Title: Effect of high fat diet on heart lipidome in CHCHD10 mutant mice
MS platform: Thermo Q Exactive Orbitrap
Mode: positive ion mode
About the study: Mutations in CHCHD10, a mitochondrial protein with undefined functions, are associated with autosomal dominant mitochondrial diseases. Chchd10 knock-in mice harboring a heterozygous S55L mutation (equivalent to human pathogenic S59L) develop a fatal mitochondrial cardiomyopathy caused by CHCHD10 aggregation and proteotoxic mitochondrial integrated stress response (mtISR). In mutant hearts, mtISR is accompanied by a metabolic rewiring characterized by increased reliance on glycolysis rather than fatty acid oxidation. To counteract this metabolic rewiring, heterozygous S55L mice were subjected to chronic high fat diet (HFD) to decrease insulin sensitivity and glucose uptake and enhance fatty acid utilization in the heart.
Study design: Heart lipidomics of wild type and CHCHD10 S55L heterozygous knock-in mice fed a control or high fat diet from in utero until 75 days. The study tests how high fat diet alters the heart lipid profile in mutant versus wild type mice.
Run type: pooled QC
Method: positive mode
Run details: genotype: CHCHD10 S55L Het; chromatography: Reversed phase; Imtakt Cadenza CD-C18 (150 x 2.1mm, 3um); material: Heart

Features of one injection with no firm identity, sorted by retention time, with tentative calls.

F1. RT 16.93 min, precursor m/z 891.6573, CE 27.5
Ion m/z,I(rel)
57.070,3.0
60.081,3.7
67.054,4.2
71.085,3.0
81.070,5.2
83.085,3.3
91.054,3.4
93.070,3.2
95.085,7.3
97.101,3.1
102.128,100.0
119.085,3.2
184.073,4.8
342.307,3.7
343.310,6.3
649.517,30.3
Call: Small ions: 102.128 C6H16N+, 95.085 C7H11+, 81.070 C6H9+. Formula: undetermined. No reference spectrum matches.

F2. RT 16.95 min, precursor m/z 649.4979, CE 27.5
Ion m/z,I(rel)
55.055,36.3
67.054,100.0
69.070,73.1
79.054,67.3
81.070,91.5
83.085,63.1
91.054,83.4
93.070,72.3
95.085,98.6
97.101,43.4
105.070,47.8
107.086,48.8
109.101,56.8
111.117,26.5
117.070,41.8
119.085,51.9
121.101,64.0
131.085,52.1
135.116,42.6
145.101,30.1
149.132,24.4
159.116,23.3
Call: Small ions: 159.116 C12H15+, 149.132 C11H17+, 145.101 C11H13+, 135.116 C10H15+, 131.085 C10H11+, 121.101 C9H13+, 119.085 C9H11+, 117.070 C9H9+, 111.117 C8H15+, 109.101 C8H13+, 107.086 C8H11+, 105.070 C8H9+, 97.101 C7H13+, 95.085 C7H11+, 93.070 C7H9+, 91.054 C7H7+, 83.085 C6H11+, 81.070 C6H9+, 79.054 C6H7+, 69.070 C5H9+, 67.054 C5H7+, 55.055 C4H7+. Commonly read as 91.054 (benzyl or tropylium), though other structures fit. Formula: undetermined. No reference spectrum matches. The spectrum may be mixed.

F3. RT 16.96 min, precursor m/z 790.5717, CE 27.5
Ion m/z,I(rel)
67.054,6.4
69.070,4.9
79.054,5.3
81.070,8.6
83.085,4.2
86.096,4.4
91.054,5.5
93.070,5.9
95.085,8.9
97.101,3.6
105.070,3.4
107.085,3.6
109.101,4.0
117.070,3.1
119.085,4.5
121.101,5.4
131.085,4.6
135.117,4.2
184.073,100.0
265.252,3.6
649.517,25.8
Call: Likely the lipid PC O-38:7 (C46H80NO7P, [M+H]+). This scan alone may not settle the call. Estimated probability 0.88. The spectrum may be mixed.
Fragment ions: m/z 67.054 C5H7+; m/z 69.070 C5H9+; m/z 79.054 C6H7+; m/z 81.070 C6H9+; m/z 83.085 C6H11+; m/z 86.096 C5H12N+; m/z 91.054 C7H7+; m/z 93.070 C7H9+; m/z 95.085 C7H11+; m/z 119.085 C9H11+; m/z 121.101 C9H13+; m/z 131.085 C10H11+; m/z 135.117 C10H15+

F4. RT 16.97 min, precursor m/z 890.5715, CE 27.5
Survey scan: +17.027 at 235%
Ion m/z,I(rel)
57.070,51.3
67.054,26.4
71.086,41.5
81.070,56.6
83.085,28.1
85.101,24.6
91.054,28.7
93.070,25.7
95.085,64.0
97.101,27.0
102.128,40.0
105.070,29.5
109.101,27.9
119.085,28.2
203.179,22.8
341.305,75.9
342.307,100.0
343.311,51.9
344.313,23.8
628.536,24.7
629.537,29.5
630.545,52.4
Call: Best ion formula, uncertain: C46H85NO13P+. This spectrum alone may not be enough to confirm it. Estimated probability 0.69.
Fragment ions: m/z 57.070 C4H9+; m/z 67.054 C5H7+; m/z 71.086 C5H11+; m/z 81.070 C6H9+; m/z 83.085 C6H11+; m/z 85.101 C6H13+; m/z 91.054 C7H7+; m/z 93.070 C7H9+; m/z 95.085 C7H11+; m/z 97.101 C7H13+; m/z 105.070 C8H9+; m/z 109.101 C8H13+; m/z 119.085 C9H11+; m/z 203.179 C15H23+; m/z 341.305 C21H41O3+; m/z 629.537 C40H71NO4+•; m/z 630.545 C40H72NO4+

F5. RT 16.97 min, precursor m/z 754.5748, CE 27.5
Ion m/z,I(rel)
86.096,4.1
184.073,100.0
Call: Best ion formula, uncertain: C43H81NO7P+. Estimated probability 0.66.
Fragment ions: m/z 86.096 C5H12N+

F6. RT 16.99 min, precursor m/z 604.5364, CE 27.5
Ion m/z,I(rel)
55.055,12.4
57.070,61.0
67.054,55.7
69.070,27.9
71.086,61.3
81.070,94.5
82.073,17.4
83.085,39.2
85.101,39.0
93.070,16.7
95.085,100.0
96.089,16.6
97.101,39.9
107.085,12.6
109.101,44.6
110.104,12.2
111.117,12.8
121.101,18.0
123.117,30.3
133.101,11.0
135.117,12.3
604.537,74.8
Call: Best ion formula, uncertain: C39H71O4+.

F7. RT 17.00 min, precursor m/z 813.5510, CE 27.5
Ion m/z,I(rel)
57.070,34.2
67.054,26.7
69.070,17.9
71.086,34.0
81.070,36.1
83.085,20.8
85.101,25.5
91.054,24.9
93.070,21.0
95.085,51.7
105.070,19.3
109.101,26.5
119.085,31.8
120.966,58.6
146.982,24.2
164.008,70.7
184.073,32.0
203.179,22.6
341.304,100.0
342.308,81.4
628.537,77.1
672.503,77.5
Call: Small ions: 119.085 C9H11+, 109.101 C8H13+, 105.070 C8H9+, 95.085 C7H11+, 93.070 C7H9+, 91.054 C7H7+, 85.101 C6H13+, 83.085 C6H11+, 81.070 C6H9+, 71.086 C5H11+, 69.070 C5H9+, 67.054 C5H7+, 57.070 C4H9+. Commonly read as 91.054 (benzyl or tropylium), though other structures fit. Formula: undetermined. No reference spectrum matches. The spectrum may be mixed.

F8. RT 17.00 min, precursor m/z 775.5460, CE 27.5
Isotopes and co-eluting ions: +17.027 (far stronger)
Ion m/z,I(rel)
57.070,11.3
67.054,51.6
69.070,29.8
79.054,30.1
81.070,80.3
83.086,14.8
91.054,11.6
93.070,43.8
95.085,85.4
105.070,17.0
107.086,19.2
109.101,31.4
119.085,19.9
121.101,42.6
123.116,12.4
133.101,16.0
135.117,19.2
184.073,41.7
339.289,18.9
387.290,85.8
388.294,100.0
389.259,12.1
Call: The ion is C45H77NO7P+. Class: Glycerophospholipids. The selected precursor is its M+1 isotope peak. Estimated probability 0.93.

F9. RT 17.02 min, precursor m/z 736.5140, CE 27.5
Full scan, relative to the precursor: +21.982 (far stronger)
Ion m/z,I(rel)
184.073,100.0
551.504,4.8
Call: Tentatively the lipid PC 30:1;O2 (C38H74NO10P, [M+H]+). Estimated probability 0.81.
Fragment ions: m/z 551.504 C35H67O4+

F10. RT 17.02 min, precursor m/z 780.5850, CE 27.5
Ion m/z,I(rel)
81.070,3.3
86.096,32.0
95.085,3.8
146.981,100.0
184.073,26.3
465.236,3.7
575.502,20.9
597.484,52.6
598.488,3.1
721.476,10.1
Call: Best ion formula, uncertain: C45H83NO7P+. Estimated probability 0.81. The spectrum may be mixed.
Fragment ions: m/z 86.096 C5H12N+; m/z 575.502 C37H67O4+; m/z 597.484 C32H70O7P+

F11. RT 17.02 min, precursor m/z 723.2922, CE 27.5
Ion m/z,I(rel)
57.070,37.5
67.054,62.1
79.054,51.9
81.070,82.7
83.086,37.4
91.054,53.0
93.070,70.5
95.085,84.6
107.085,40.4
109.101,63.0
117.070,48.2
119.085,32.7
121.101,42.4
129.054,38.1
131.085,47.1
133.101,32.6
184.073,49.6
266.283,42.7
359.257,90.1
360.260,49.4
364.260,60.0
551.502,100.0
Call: Small ions: 133.101 C10H13+, 131.085 C10H11+, 129.054 C6H9O3+, 121.101 C9H13+, 119.085 C9H11+, 117.070 C9H9+, 109.101 C8H13+, 107.085 C8H11+, 95.085 C7H11+, 93.070 C7H9+, 91.054 C7H7+, 83.086 C6H11+, 81.070 C6H9+, 79.054 C6H7+, 67.054 C5H7+, 57.070 C4H9+. Commonly read as 91.054 (benzyl or tropylium), though other structures fit. Formula: undetermined. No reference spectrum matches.

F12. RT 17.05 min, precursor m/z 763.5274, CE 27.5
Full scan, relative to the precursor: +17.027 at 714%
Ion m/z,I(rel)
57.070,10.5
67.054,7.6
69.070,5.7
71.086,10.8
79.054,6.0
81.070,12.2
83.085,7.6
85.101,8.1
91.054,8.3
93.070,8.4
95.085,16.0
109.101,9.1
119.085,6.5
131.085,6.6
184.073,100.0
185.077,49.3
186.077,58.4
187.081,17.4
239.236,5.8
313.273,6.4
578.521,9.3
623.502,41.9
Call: Small ions: 131.085 C10H11+, 119.085 C9H11+, 109.101 C8H13+, 95.085 C7H11+, 93.070 C7H9+, 91.054 C7H7+, 85.101 C6H13+, 83.085 C6H11+, 81.070 C6H9+, 79.054 C6H7+, 71.086 C5H11+, 69.070 C5H9+, 67.054 C5H7+, 57.070 C4H9+. Formula: undetermined. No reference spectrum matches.

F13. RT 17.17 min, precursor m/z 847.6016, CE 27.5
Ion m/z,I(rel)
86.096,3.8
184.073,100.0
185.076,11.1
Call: Best ion formula, uncertain: C49H85NO8P+.

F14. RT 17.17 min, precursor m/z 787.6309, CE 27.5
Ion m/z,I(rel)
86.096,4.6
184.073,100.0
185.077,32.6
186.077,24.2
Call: Best ion formula, uncertain: C44H88N2O7P+. Estimated probability 0.58. The spectrum may be mixed.
Fragment ions: m/z 86.096 C5H12N+

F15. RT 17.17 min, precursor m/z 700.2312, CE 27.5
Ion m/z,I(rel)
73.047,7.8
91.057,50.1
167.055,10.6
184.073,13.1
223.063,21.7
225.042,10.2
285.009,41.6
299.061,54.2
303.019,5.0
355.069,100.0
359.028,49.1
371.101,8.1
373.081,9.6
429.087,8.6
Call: Likely siloxane background ion. Estimated probability 0.95.

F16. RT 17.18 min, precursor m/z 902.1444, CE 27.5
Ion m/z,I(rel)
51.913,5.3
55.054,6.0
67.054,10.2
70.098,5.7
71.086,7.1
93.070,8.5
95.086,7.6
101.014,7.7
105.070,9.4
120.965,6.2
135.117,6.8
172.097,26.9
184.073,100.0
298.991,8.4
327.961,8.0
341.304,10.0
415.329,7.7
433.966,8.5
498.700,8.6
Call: Small ions: 172.097 C8H14NO3+, 135.117 C10H15+, 105.070 C8H9+, 95.086 C7H11+, 93.070 C7H9+, 71.086 C5H11+, 67.054 C5H7+, 55.054 C4H7+. Formula: undetermined. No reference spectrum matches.

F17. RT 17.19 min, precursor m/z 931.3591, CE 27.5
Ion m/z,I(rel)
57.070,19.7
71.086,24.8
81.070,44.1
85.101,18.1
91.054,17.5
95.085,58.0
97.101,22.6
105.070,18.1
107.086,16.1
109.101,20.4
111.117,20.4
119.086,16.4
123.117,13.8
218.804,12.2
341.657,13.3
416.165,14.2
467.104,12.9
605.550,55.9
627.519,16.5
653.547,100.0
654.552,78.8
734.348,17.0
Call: Small ions: 123.117 C9H15+, 119.086 C9H11+, 111.117 C8H15+, 109.101 C8H13+, 107.086 C8H11+, 105.070 C8H9+, 97.101 C7H13+, 95.085 C7H11+, 91.054 C7H7+, 85.101 C6H13+, 81.070 C6H9+, 71.086 C5H11+, 57.070 C4H9+. Commonly read as 91.054 (benzyl or tropylium), though other structures fit. Formula: undetermined. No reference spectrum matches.

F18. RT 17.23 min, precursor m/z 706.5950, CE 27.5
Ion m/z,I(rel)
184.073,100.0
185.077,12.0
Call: Best ion formula, uncertain: C39H82N2O6P+. The selected precursor is its M+1 isotope peak. Estimated probability 0.89.

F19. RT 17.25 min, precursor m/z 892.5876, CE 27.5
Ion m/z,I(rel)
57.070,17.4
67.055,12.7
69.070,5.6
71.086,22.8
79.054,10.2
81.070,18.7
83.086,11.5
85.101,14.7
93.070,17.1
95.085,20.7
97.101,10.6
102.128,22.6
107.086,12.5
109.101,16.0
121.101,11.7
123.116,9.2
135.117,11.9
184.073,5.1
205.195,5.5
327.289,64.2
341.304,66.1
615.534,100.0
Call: Best ion formula, uncertain: C46H87NO13P+. Class: Glycerophospholipids. Estimated probability 0.86.
Fragment ions: m/z 57.070 C4H9+; m/z 67.055 C5H7+; m/z 69.070 C5H9+; m/z 71.086 C5H11+; m/z 79.054 C6H7+; m/z 81.070 C6H9+; m/z 83.086 C6H11+; m/z 85.101 C6H13+; m/z 93.070 C7H9+; m/z 95.085 C7H11+; m/z 97.101 C7H13+; m/z 107.086 C8H11+; m/z 109.101 C8H13+; m/z 121.101 C9H13+; m/z 123.116 C9H15+; m/z 135.117 C10H15+; m/z 205.195 C15H25+; m/z 327.289 C20H39O3+; m/z 341.304 C21H41O3+; m/z 615.534 C40H71O4+

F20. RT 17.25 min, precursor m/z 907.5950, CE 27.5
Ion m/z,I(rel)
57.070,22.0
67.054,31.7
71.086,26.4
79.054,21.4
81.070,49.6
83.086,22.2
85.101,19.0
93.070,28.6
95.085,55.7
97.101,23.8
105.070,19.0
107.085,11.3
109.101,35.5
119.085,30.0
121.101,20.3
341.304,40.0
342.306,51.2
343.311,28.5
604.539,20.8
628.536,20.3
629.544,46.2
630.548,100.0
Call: Small ions: 121.101 C9H13+, 119.085 C9H11+, 109.101 C8H13+, 107.085 C8H11+, 105.070 C8H9+, 97.101 C7H13+, 95.085 C7H11+, 93.070 C7H9+, 85.101 C6H13+, 83.086 C6H11+, 81.070 C6H9+, 79.054 C6H7+, 71.086 C5H11+, 67.054 C5H7+, 57.070 C4H9+. Formula: undetermined. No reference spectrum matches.

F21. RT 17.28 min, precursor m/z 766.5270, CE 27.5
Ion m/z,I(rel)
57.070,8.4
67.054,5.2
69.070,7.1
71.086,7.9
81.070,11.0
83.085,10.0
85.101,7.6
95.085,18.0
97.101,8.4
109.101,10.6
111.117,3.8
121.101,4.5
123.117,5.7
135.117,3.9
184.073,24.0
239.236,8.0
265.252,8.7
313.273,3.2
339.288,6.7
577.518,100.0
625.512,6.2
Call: Small ions: 123.117 C9H15+, 109.101 C8H13+, 97.101 C7H13+, 95.085 C7H11+, 85.101 C6H13+, 83.085 C6H11+, 81.070 C6H9+, 71.086 C5H11+, 69.070 C5H9+, 67.054 C5H7+, 57.070 C4H9+. Formula: undetermined. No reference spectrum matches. The spectrum may be mixed.

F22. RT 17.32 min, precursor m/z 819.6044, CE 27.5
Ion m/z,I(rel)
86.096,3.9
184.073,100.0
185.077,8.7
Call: Tentatively the lipid PC O-40:7 (C48H84NO7P, [M+H]+). The selected precursor is its M+1 isotope peak. Estimated probability 0.57.
